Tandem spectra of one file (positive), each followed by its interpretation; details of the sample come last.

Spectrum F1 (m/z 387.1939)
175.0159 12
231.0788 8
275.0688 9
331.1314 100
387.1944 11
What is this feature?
Ranked ion formulas (unconfirmed): C19H32O6P+ 0.59. Assuming C19H32O6P+: fragment formulas: 331.1314 C15H24O6P+, 275.0688 C11H16O6P+, 175.0159 C6H8O4P+. Mass differences fit C4H8 to 331.1314. RT 4.4 min.

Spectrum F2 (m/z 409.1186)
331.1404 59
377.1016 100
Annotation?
Likely metal adduct ion. This scan alone may not settle the call. (p = 0.79). RT 4.3 min.

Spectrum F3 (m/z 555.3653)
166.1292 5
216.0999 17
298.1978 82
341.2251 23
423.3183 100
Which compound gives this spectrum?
Ion formula probably C29H51N2O8+. This scan alone may not settle the call. RT 3.5 min.

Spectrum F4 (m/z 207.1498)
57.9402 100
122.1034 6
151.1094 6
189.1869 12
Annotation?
Ion formula probably C12H19N2O+. This scan alone may not settle the call. Much of the strong signal is not assigned to this ion. RT 3.1 min.

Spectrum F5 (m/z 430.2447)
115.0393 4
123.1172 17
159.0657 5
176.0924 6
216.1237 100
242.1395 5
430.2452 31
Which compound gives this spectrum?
[M+H]+ of C21H35NO8, probably COC(=O)CCC(=O)OCCN1C(C)(C)CC(OC(=O)CCC(=O)OC)CC1(C)C. Class: Carboxylic acids and derivatives. (p = 0.76). RT 3.8 min.
Chance of each structure for C21H35NO8 [M+H]+: COC(=O)CCC(=O)OCCN1C(C)(C)CC(OC(=O)CCC(=O)OC)CC1(C)C (0.76); other (0.24)

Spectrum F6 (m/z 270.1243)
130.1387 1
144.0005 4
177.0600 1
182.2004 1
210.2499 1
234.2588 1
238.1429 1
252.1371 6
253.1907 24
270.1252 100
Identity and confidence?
Composition C15H16N3O2+; not identified further. This scan alone may not settle the call. RT 3.3 min.

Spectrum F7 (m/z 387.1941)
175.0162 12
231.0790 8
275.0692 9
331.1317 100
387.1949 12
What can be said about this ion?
Ranked ion formulas (unconfirmed): C19H32O6P+ 0.34. Mass differences fit C4H8 to 331.1317. RT 3.8 min.

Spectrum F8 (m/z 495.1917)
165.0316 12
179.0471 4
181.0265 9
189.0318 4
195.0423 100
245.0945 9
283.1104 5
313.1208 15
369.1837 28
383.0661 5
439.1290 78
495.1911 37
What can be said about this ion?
Ranked ion formulas (unconfirmed): C21H37O9P2+ 0.73. If right, neutral C21H36O9P2, [M+H]+. Mass differences fit C4H8 to 439.1290. RT 4.7 min.

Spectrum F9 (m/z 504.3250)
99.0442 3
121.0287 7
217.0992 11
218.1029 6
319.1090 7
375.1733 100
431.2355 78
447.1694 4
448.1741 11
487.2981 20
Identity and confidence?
Fragment formulas: 431.2355 C25H36O4P+, 375.1733 C21H28O4P+. Ion formula probably C29H47NO4P+. (p = 0.59). RT 5.0 min.
Chance of each structure for C29H43O4P [M+NH4]+: CC(C)(C)c1cc2c(c(C(C)(C)C)c1)OP(=O)(O)Oc1c(cc(C(C)(C)C)cc1C(C)(C)C)C2 (0.47); other (0.53)

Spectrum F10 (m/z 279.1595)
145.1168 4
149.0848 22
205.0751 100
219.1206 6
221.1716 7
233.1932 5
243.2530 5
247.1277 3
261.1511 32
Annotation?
Composition C16H23O4+; not identified further. This scan alone may not settle the call. Much of the strong signal is not assigned to this ion. RT 3.4 min.

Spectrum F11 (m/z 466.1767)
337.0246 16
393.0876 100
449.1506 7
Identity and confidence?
Ranked ion formulas (unconfirmed): C28H24N3O4+ 0.89. If right, neutral C28H23N3O4, [M+H]+. Assuming C28H24N3O4+: fragments: 449.1506 C28H21N2O4+, 393.0876 C24H13N2O4+. RT 3.1 min.

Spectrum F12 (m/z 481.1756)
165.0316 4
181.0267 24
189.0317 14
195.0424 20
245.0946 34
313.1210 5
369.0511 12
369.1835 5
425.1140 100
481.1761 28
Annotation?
Ranked ion formulas (unconfirmed): C20H35O9P2+ 0.48; C25H31NaO6P+ 0.23. Mass differences fit C4H8 to 425.1140. RT 5.2 min.

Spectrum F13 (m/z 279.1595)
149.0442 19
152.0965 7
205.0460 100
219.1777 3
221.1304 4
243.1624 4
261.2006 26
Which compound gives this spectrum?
Composition C16H23O4+; not identified further. This scan alone may not settle the call. Much of the strong signal is not assigned to this ion. RT 4.8 min.

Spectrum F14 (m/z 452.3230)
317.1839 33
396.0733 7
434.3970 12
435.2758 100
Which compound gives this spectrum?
Composition C22H46NO8+; not identified further. This scan alone may not settle the call. Much of the strong signal is not assigned to this ion. RT 5.0 min.

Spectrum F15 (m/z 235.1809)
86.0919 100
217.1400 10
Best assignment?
Ion C14H23N2O+, likely [M+H]+ of C14H22N2O; structure open. Much of the strong signal is not assigned to this ion. RT 3.7 min.

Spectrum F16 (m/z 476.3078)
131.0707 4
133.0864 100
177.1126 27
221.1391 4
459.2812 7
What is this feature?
Fragment formulas: 459.2812 C20H43O11+, 177.1126 C8H17O4+, 133.0864 C6H13O3+. [M+NH4]+ of C20H42O11, probably decaethylene glycol, OCCOCCOCCOCCOCCOCCOCCOCCOCCOCCO. Class: Organooxygen compounds. (p = 0.87). RT 3.0 min.
Chance of each structure for C20H42O11 [M+NH4]+: decaethylene glycol, OCCOCCOCCOCCOCCOCCOCCOCCOCCOCCO (0.87); other (0.13)

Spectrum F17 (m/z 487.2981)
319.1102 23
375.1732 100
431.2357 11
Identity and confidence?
Assigned ions: 431.2357 C25H36O4P+, 375.1732 C21H28O4P+, 319.1102 C17H20O4P+. Tentatively CC(C)(C)c1cc2c(c(C(C)(C)C)c1)OP(=O)(O)Oc1c(cc(C(C)(C)C)cc1C(C)(C)C)C2 (C29H43O4P, [M+H]+). Class: Organic phosphoric acids and derivatives. (p = 0.54). RT 5.1 min.
Chance of each structure for C29H43O4P [M+H]+: CC(C)(C)c1cc2c(c(C(C)(C)C)c1)OP(=O)(O)Oc1c(cc(C(C)(C)C)cc1C(C)(C)C)C2 (0.54); CC(C)(C)c1ccc2c(C(C)(C)C)c1Cc1c(C(C)(C)C)ccc(c1C(C)(C)C)OP(=O)(O)O2 (0.04); COP1(=O)Oc2c(cc(C(C)(C)C)cc2C(C)(C)C)-c2cc(C(C)(C)C)cc(C(C)(C)C)c2O1 (0.04); CC(C)(C)c1cc2c(c(C(C)(C)C)c1)Cc1c(cc(C(C)(C)C)cc1C(C)(C)C)OP(=O)(O)O2 (0.04); other (0.34)

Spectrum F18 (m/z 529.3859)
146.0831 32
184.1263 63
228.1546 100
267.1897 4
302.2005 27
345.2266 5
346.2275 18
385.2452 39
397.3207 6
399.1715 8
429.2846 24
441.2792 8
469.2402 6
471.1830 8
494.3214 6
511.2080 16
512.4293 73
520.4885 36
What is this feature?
Composition C28H53N2O7+; not identified further. This scan alone may not settle the call. RT 3.5 min.

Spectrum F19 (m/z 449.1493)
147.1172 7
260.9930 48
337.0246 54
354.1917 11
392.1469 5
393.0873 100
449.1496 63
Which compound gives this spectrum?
Mass differences fit C4H8 to 393.0873. Small ions: 147.1172 C11H15+. RT 4.7 min.

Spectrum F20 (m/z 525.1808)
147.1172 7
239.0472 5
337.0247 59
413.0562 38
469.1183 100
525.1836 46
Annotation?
Peaks explained: 469.1183 C21H27O8P2+, 413.0562 C17H19O8P2+, 337.0247 C11H15O8P2+, 239.0472 C11H12O4P+, 147.1172 C11H15+. Ion formula probably C25H35O8P2+. (p = 0.67). RT 5.2 min.
Chance of each structure for C25H34O8P2 [M+H]+: CC(C)(C)c1ccc(OP2(=O)OCC3(COP(=O)(Oc4ccccc4)OC3)CO2)c(C(C)(C)C)c1 (in silico) (0.13); other (0.87)

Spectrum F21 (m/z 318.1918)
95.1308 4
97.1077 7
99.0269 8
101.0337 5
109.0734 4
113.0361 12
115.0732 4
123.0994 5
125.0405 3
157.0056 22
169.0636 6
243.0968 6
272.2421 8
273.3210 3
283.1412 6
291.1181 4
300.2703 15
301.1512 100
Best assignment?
Composition C15H28NO6+; not identified further. This scan alone may not settle the call. RT 3.8 min.

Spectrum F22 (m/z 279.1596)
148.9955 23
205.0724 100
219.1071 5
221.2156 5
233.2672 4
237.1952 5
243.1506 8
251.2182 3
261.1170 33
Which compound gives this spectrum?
Composition C16H23O4+; not identified further. This scan alone may not settle the call. Much of the strong signal is not assigned to this ion. RT 3.8 min.

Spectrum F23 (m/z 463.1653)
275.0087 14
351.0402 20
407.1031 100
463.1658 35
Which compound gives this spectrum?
Ranked ion formulas (unconfirmed): C20H33O8P2+ 0.46. Mass differences fit C4H8 to 407.1031. RT 4.2 min.

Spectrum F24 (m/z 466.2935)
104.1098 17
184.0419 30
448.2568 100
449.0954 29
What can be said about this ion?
Composition C22H45NO7P+; not identified further. This scan alone may not settle the call. RT 5.1 min.

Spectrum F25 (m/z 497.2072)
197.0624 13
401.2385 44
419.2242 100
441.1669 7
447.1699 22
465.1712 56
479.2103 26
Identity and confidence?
Ion formula probably C25H30ClN6O3+. This scan alone may not settle the call. RT 4.3 min.

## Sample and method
MS platform: LTQ Velos ETD
Method: lipidomics LC-MS/MS positive mode
Run type: pooled QC
Title: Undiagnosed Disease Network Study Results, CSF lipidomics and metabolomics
